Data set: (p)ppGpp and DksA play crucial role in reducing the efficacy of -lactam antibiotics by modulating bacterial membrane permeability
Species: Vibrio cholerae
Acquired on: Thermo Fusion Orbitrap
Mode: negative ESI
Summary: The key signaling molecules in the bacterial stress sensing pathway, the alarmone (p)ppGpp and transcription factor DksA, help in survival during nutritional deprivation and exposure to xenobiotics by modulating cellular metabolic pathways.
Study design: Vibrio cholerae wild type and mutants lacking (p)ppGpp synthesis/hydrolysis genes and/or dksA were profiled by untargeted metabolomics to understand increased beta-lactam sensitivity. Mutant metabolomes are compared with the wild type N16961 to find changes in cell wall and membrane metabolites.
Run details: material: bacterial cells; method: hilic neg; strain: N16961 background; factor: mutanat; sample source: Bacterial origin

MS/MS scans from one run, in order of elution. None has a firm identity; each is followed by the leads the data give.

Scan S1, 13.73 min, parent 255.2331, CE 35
50.0234 2
59.0135 100 C2H3O2-
156.9901 6
182.1294 3
255.2325 64 C16H31O2- (precursor)
ID: C16H31O2-; most likely C16H32O2 as [M-H]-. No structure assigned.
Possible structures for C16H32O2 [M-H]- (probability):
Tetradecyl acetate, CCCCCCCCCCCCCCOC(C)=O (0.25)
tetradecan-2-yl acetate, CCCCCCCCCCCCC(C)OC(C)=O (0.04)
tetradecan-6-yl acetate, CCCCCCCCC(CCCCC)OC(C)=O (0.03)
tetradecan-7-yl acetate, CCCCCCCC(CCCCCC)OC(C)=O (0.03)
not listed (0.65)

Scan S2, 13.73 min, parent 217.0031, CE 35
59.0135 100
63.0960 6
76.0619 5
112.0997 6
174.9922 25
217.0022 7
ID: Mass differences fit C2H2O to 174.9922. Tentative formulas, best first: C4H11O6P2- (68% of fragment height).

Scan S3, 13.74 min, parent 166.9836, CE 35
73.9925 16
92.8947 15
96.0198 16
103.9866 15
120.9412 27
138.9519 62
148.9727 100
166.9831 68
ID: Mass differences fit H2O to 148.9727, C2H4 to 138.9519, C2H6O to 120.9412.

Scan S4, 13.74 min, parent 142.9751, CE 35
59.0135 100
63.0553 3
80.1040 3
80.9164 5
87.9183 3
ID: Ion formula probably C2H4ClO5-. Another ion of the same compound would help confirm this. The spectrum may be mixed.

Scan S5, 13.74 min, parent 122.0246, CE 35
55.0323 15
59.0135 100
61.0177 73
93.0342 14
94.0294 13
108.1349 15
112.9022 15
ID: C6H4NO2-; most likely C6H5NO2 as [M-H]-. No structure assigned.

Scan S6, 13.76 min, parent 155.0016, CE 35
59.0135 100 C2H3O2- (CH4O3S lost)
76.9698 3
94.9800 1
ID: Ion formula probably C3H7O5S-. The call may need more than this one scan.
Possible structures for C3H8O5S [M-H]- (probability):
LLQ, O=S(=O)(O)CC(O)CO (0.45)
2,2-dihydroxypropane-1-sulfonic acid, CC(O)(O)CS(=O)(=O)O (0.03)
not listed (0.52)

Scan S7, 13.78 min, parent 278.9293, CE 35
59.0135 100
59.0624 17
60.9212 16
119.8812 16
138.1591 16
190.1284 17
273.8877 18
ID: Reads as salt cluster ion (C4H6O8ClNaK-). This scan alone may not settle the call.

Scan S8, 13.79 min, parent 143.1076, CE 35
59.0135 100 C2H3O2- (C6H12 lost)
65.9865 3
74.0487 3
80.9164 6
88.0176 3
102.9817 3
105.9682 3
114.9164 3
143.1074 24 C8H15O2- (precursor)
ID: C8H15O2-; most likely C8H16O2 as [M-H]-. No structure assigned. This scan alone may not settle the call.
Possible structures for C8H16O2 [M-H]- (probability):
Hexyl acetate, CCCCCCOC(C)=O (0.22)
not listed (0.78)

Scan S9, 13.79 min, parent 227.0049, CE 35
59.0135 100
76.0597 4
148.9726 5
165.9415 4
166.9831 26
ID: Mass differences fit C2H4O2 to 166.9831. Tentative formulas, best first: C6H11O5S2- (81% of fragment height). If right, neutral C6H12O5S2, [M-H]-. Under C6H11O5S2-: peaks explained: 166.9831 C4H7O3S2-, 148.9726 C4H5O2S2-, 59.0135 C2H3O2-.

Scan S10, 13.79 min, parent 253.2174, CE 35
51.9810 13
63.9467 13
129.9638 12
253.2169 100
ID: Ion formula probably C16H29O2-.

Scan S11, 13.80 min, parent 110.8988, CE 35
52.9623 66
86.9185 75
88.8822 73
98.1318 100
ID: Reads as inorganic or metal-containing ion. The spectrum may be mixed.

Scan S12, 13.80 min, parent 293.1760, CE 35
78.9587 21
96.9691 28
107.1091 20
112.1511 20
198.9406 19
211.9184 18
220.1467 53 C14H20O2-•
221.1543 100 C14H21O2- (C3H4O2 lost)
232.8608 19
236.1051 55 C13H16O4-•
ID: Ion formula C17H25O4-; adduct and structure open. This scan alone may not settle the call.

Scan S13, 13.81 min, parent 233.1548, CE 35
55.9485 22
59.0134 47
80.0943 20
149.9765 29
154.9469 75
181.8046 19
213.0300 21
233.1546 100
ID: Ion formula probably C15H21O2-. This scan alone may not settle the call. Some main peaks are unassigned, so the spectrum may be mixed.

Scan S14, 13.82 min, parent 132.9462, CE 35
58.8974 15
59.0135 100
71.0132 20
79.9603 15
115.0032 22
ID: No confident match or formula.

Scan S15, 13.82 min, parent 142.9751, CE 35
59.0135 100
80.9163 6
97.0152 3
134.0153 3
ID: Ion formula probably C2H4ClO5-. Another ion of the same compound would help confirm this. The spectrum may be mixed.

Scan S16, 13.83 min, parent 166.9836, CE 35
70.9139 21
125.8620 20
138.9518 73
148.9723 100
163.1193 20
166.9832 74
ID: Reads as inorganic or metal-containing ion.

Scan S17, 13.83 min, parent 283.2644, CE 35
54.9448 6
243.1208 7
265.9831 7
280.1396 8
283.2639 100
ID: Ion formula probably C18H35O2-.

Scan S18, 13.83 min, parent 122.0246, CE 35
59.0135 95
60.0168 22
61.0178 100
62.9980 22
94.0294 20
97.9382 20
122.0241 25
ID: C6H4NO2-; most likely C6H5NO2 as [M-H]-. No structure assigned.

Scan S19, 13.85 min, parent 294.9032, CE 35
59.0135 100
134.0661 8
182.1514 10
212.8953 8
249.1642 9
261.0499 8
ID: Reads as salt cluster ion (C4H6O8ClK2-). This scan alone may not settle the call.
